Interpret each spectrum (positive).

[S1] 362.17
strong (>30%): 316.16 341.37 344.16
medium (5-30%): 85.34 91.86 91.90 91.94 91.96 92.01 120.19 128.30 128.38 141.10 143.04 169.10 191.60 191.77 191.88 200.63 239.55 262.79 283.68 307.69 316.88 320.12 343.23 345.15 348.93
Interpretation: Tentative composition C18H24N3O5+. This scan alone may not settle the call. Elutes at 5.9 min.

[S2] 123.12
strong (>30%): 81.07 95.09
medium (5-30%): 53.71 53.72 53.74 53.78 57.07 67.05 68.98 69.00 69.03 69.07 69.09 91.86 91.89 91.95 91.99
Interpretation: Tentative composition C9H15+. This scan alone may not settle the call. Elutes at 6.1 min.

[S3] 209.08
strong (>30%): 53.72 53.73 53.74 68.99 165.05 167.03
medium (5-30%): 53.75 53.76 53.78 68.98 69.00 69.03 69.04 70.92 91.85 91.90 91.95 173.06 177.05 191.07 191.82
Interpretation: Tentative composition C11H13O4+. Another ion of the same compound would help confirm this. Elutes at 6.3 min.

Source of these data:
Species: Homo sapiens
Mass spectrometer: LTQ Orbitrap
This injection: time: 24 h; method: positive ionization, DDA, LTQ Orbitrap; treatment: bilberry (Vaccinium myrtillus) supplement; material: urine
Dataset: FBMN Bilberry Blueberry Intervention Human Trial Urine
